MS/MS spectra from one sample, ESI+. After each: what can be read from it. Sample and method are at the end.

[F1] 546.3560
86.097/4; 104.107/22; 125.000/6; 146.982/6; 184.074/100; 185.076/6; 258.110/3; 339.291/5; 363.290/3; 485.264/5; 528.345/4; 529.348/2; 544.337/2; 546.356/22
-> Probably LPC 20:3, C28H52NO7P, as [M+H]+. It comes off at 424 s.
Peak assignments: 86.097: C5H12N+ | 104.107: C5H14NO+ | 125.000: C2H6O4P+ | 184.074: C5H15NO4P+ | 339.291: C21H39O3+ | 528.345: C28H51NO6P+ (loss of H2O) | 546.356: C28H53NO7P+ precursor

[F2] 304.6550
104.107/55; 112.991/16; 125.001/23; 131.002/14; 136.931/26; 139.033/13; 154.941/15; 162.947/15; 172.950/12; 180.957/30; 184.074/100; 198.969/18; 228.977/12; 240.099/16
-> Low-mass fragments fit 104.107 C5H14NO+. Often a marker: 104.107 (choline); isomers are possible. It comes off at 420 s.

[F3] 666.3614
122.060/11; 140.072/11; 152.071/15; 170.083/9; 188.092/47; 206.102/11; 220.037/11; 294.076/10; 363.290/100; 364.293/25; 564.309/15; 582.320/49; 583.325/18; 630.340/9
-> Low-mass fragments fit 152.071 C8H10NO2+, 122.060 C7H8NO+. It comes off at 412 s.

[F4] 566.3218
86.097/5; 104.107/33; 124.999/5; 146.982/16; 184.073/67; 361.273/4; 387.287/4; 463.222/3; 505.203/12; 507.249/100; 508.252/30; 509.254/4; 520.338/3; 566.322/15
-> A weak lead: LPC 20:4, C28H50NO7P, [M+Na]+. It comes off at 412 s.
Peak assignments: 86.097: C5H12N+ | 104.107: C5H14NO+ | 146.982: C2H5NaO4P+ | 507.249: C25H41NaO7P+ (loss of C3H9N) | 566.322: C28H50NNaO7P+ precursor

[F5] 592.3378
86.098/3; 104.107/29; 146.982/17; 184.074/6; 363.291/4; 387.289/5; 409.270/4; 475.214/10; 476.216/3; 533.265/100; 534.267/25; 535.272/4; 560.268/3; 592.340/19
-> A weak lead: LPC 22:5, C30H52NO7P, [M+Na]+. It comes off at 420 s.
Peak assignments: 104.107: C5H14NO+ | 146.982: C2H5NaO4P+ | 363.291: C23H39O3+ | 533.265: C27H43NaO7P+ (loss of C3H9N) | 592.340: C30H52NNaO7P+ precursor

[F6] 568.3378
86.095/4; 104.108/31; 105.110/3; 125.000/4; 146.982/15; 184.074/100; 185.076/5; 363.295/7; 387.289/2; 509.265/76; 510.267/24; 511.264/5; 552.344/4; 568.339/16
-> Tentative composition C28H52NNaO7P+. Class: Glycerophospholipids. It comes off at 425 s.
Peak assignments: 104.108: C5H14NO+ | 146.982: C2H5NaO4P+ | 509.265: C25H43NaO7P+ (loss of C3H9N) | 568.339: C28H52NNaO7P+ precursor

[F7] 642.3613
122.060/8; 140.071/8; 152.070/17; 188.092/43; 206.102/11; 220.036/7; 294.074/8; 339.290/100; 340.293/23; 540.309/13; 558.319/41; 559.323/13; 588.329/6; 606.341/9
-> Low-mass fragments fit 140.071 C7H10NO2+, 122.060 C7H8NO+. It comes off at 418 s.

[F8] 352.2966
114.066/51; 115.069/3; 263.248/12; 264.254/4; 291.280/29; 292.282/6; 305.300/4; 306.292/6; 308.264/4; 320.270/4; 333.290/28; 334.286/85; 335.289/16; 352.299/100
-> Losses from the precursor: H2O to 334.286. Ranked ion formulas (unconfirmed): C20H38N3O2+ (55% of fragment height). If right, neutral C20H37N3O2, [M+H]+. If C20H38N3O2+: main product ions: 334.286 C20H36N3O+, 320.270 C19H34N3O+, 306.292 C19H36N3+, 291.280 C19H35N2+, 263.248 C17H31N2+, 114.066 C4H8N3O+. It comes off at 417 s.

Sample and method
Source given for the study: food metagenome
MS platform: maXis
Material: food and beverage
Method: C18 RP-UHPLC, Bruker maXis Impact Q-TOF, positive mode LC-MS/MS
Extract: ethanol
Study: Global Foodomics dataset 3500
